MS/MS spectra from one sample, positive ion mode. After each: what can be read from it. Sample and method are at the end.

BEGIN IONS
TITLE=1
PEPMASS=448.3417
93.069 4
109.106 4
120.080 100 C8H10N+
121.080 6
135.117 7 C10H15+
166.034 4
166.086 90 C9H12NO2+
265.238 4
430.337 14
446.777 4
END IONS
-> Composition C27H46NO4+; not identified further. Class: Carboxylic acids and derivatives. A better scan would help confirm this. It comes off at 5.6 min.

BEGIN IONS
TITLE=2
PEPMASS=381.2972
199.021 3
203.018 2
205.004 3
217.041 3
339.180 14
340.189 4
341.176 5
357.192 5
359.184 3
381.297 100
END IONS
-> Composition C21H42NaO4+; not identified further. This ion alone may not settle the call. It comes off at 7.1 min.

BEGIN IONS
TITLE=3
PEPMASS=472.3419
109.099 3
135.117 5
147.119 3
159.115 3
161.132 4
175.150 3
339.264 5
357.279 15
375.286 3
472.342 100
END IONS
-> Ion formula probably C29H46NO4+. It comes off at 6.6 min.

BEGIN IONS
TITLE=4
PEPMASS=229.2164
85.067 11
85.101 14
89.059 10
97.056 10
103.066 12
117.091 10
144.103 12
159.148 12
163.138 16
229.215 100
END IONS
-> C14H29O2+; most likely C14H28O2 as [M+H]+. No structure assigned. It comes off at 6.1 min.

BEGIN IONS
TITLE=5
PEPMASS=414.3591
86.096 47 C5H12N+
132.102 85 C6H14NO2+
265.253 5 C18H33O+
350.340 11 C23H44NO+
378.344 9
396.249 3
396.348 100
397.350 34
398.360 6
412.262 3
END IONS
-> Composition C24H48NO4+; not identified further. Class: Carboxylic acids and derivatives. It comes off at 5.6 min.

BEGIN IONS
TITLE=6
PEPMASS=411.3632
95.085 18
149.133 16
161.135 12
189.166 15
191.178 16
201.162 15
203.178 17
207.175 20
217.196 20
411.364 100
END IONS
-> By mass alone: 149.133 C11H17+, 95.085 C7H11+. It comes off at 6.6 min.

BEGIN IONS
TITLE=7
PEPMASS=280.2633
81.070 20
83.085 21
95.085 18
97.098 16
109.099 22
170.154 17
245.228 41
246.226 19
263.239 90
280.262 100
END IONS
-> Composition C18H34NO+; not identified further. It comes off at 5.8 min.

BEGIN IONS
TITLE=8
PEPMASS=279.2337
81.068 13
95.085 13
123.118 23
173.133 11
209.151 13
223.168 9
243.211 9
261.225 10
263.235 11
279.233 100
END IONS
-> Losses from the precursor: 2 H2O to 243.211. It comes off at 6.1 min.

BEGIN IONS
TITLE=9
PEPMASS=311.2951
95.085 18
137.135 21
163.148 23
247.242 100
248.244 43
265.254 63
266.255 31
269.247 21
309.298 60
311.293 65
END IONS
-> C20H39O2+; most likely C20H38O2 as [M+H]+. No structure assigned. It comes off at 6.9 min.

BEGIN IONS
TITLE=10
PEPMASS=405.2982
95.086 4
123.076 3
151.075 100 C9H11O2+
152.076 7
177.087 4
191.108 25
192.112 3
205.124 5
387.288 20 C25H39O3+
388.294 4
END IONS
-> Composition C25H41O4+; not identified further. A better scan would help confirm this. It comes off at 5.9 min.
Possible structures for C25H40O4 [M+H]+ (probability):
  11'-Carboxy-gamma-chromanol, Cc1c(O)cc2c(c1C)OC(C)(CCCC(C)CCCC(C)CCC(=O)O)CC2 13%
  methyl 2,4-dimethoxy-6-pentadec-8-enylbenzoate, CCCCCCC=CCCCCCCCc1cc(OC)cc(OC)c1C(=O)OC 5%
  other 82%

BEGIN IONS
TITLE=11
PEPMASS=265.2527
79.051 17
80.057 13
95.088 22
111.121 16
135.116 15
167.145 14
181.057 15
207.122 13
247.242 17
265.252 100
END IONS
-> Ion formula probably C18H33O+. It comes off at 7.0 min.

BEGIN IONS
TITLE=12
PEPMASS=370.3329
86.095 38 C5H12N+
109.099 5
132.102 100 C6H14NO2+
133.102 4
137.131 4
243.211 3
324.328 13
325.335 4
352.320 6 C22H42NO2+
370.333 38 C22H44NO3+ precursor
END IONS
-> Composition C22H44NO3+; not identified further. A better scan would help confirm this. It comes off at 6.8 min.

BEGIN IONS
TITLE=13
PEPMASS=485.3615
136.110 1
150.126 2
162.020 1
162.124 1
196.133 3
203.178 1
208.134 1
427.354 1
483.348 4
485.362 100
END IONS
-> Ion formula probably C29H50NaO4+. A better scan would help confirm this. It comes off at 6.7 min.

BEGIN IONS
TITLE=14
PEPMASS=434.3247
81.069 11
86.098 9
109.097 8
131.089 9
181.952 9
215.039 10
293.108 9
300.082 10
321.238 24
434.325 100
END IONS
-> Composition C24H45NNaO4+; not identified further. This ion alone may not settle the call. It comes off at 5.8 min.

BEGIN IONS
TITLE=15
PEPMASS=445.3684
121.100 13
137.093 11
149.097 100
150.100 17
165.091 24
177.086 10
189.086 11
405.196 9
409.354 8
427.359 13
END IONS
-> Ion formula probably C29H49O3+. It comes off at 6.7 min.

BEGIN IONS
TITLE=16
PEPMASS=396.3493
81.072 9
86.095 100 C5H12N+
132.101 71 C6H14NO2+
133.099 8
243.060 9
266.292 7
313.690 18
337.045 8
355.192 9
373.217 9
END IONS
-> Ion formula probably C24H46NO3+. A better scan would help confirm this. It comes off at 5.6 min.

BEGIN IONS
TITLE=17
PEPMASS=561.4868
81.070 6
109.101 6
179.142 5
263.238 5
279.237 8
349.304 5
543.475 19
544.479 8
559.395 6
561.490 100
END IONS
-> Ion formula probably C36H65O4+. It comes off at 6.6 min.

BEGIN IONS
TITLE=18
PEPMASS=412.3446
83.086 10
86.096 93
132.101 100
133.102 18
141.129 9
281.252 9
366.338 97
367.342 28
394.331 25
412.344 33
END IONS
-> Losses from the precursor: CH2O2 to 366.338. By mass alone: 86.096 C5H12N+. Commonly read as 86.096 (leucine or isoleucine immonium), though other structures fit. It comes off at 5.8 min.

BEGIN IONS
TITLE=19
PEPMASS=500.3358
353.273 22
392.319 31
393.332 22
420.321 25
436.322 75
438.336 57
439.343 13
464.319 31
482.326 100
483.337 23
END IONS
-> Ion formula probably C30H46NO5+. A better scan would help confirm this. It comes off at 6.0 min.

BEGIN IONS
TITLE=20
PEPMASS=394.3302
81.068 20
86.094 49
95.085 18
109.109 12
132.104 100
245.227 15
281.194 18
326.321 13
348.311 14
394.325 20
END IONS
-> Composition C24H44NO3+; not identified further. Much of the strong signal is not assigned to this ion. It comes off at 6.6 min.

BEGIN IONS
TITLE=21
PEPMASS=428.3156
95.086 8 C7H11+
103.055 12 C8H7+
119.097 5
120.081 100 C8H10N+
121.088 13 C8H11N+•
131.048 5 C9H7O+
166.085 61 C9H12NO2+
167.092 15
203.183 5
264.262 6
END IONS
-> Tentatively the lipid FA 18:2 amide of phenylalanine (C27H41NO3, [M+H]+). A better scan would help confirm this. It comes off at 6.5 min.

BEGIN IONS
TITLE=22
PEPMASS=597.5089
81.068 7
83.084 7
95.086 14 C7H11+
123.115 8
141.129 20
169.158 7 C11H21O+
245.224 5
263.233 8
299.258 100 C18H35O3+
300.266 11
END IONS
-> Ion formula probably C36H69O6+. A better scan would help confirm this. It comes off at 5.7 min.

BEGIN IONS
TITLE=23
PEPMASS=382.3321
81.069 4
118.086 100 C5H12NO2+
121.101 3
184.882 5
247.236 3
265.258 15
336.336 9
364.318 8 C23H42NO2+
380.325 3
382.332 48 C23H44NO3+ precursor
END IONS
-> Tentatively the lipid FA 18:1 amide of valine (C23H43NO3, [M+H]+). It comes off at 6.8 min.

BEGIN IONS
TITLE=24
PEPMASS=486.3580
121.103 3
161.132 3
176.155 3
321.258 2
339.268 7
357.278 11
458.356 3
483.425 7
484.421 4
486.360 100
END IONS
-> By mass alone: 161.132 C12H17+. It comes off at 6.9 min.

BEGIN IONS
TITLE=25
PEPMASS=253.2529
81.069 16 C6H9+
95.083 21
97.103 14
112.119 9
113.097 10 C7H13O+
123.117 10 C9H15+
124.118 14
141.127 100 C9H17O+
235.244 21
253.254 24 C17H33O+ precursor
END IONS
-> C17H33O+; most likely C17H32O as [M+H]+. No structure assigned. A better scan would help confirm this. It comes off at 5.7 min.

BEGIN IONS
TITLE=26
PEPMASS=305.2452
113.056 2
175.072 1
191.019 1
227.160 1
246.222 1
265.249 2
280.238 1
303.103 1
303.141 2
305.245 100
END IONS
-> Ion formula probably C18H34NaO2+. A better scan would help confirm this. It comes off at 7.1 min.

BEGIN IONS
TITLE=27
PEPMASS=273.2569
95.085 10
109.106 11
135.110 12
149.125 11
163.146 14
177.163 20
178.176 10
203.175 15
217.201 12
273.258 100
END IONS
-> Ion formula probably C20H33+. It comes off at 6.8 min.

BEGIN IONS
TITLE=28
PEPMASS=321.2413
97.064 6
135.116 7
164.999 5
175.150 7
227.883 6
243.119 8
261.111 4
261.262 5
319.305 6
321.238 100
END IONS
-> Ion formula probably C18H34NaO3+. A better scan would help confirm this. It comes off at 5.7 min.

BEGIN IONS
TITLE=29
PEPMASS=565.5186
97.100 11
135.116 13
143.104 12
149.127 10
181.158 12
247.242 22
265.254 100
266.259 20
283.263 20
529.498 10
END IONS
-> Composition C36H69O4+; not identified further. A better scan would help confirm this. It comes off at 7.1 min.

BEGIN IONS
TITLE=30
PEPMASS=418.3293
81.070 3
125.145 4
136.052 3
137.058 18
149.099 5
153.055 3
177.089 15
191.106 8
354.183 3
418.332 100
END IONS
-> Ion formula probably C26H44NO3+. A better scan would help confirm this. It comes off at 7.0 min.

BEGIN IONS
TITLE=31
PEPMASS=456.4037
85.027 13 C4H5O2+
191.174 2
249.100 1
311.849 1
320.265 1
339.266 1
351.202 1
397.335 6
397.736 1
456.405 100 C27H54NO4+ precursor
END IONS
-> Ion formula probably C27H54NO4+. Class: Fatty Acyls. It comes off at 6.8 min.

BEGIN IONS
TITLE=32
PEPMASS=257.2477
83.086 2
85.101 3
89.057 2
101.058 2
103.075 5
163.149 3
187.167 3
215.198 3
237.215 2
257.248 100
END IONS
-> Ion formula probably C16H33O2+. It comes off at 6.9 min.

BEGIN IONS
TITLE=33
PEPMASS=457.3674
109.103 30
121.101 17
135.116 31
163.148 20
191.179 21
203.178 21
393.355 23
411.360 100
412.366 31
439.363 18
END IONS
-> Composition C30H49O3+; not identified further. It comes off at 6.2 min.

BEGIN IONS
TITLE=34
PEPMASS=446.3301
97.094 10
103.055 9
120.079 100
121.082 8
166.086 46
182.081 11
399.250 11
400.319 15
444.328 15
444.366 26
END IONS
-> By mass alone: 166.086 C9H12NO2+, 103.055 C8H7+. It comes off at 5.8 min.

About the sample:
Sample origin: Homo sapiens
Mass spectrometer: maXis
Study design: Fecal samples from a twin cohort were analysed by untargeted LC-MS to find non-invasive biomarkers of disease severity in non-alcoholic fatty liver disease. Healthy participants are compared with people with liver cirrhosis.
Clinical group: healthy
Method: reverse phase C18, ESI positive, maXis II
Material: feces
Extract: methanol-water (1:1)
Project: twin study
